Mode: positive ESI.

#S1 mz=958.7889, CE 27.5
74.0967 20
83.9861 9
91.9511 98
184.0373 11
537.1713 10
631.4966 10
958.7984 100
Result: Best ion formula, uncertain: C61H106NaO6+. The selected precursor is its M+1 isotope peak. Elutes at 1264 s.

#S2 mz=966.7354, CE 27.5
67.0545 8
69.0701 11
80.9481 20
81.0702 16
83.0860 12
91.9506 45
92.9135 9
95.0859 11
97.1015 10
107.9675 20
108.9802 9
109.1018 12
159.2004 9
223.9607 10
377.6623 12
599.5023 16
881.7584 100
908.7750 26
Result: By mass alone: 109.1018 C8H13+, 97.1015 C7H13+, 95.0859 C7H11+, 83.0860 C6H11+, 81.0702 C6H9+, 69.0701 C5H9+, 67.0545 C5H7+. Elutes at 1265 s.

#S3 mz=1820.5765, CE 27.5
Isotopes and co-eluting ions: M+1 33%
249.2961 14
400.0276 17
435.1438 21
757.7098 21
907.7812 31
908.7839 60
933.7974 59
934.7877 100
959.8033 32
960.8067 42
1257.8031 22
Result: The ion is C116H212NaO12+. Another ion of the same compound would help confirm this. Some main peaks are unassigned, so the spectrum may be mixed. Elutes at 1270 s.

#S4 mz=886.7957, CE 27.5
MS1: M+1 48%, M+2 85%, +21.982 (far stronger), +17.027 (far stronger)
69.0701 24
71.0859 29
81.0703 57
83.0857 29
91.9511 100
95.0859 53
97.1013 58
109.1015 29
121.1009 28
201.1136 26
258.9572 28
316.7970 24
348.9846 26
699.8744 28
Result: Best ion formula, uncertain: C57H105O6+. Class: Glycerolipids. The selected precursor is its M+1 isotope peak. Elutes at 1273 s.

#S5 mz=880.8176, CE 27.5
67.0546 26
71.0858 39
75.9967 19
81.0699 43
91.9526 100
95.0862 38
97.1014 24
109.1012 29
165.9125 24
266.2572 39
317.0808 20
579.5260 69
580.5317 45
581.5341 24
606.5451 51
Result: By mass alone: 109.1012 C8H13+, 97.1014 C7H13+, 95.0862 C7H11+, 81.0699 C6H9+, 71.0858 C5H11+, 67.0546 C5H7+. Elutes at 1276 s.

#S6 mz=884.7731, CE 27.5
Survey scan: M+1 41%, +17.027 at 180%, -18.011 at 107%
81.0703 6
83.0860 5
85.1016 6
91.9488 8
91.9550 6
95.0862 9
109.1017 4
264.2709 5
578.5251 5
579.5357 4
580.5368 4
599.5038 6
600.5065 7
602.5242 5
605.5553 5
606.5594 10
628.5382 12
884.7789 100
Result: Best ion formula, uncertain: C55H104NaO6+. Elutes at 1281 s.

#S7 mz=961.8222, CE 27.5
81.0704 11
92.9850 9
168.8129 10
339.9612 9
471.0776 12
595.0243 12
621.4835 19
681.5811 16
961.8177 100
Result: Best ion formula, uncertain: C61H110NaO6+. This scan alone may not settle the call. Elutes at 1294 s.

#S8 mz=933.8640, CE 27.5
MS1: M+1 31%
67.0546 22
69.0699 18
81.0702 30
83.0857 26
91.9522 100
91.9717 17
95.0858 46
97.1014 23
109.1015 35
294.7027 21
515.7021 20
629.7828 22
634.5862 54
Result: Best ion formula, uncertain: C58H113N2O6+. Another ion of the same compound would help confirm this. Elutes at 1294 s.

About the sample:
Acquired on: Thermo Q Exactive Orbitrap
Run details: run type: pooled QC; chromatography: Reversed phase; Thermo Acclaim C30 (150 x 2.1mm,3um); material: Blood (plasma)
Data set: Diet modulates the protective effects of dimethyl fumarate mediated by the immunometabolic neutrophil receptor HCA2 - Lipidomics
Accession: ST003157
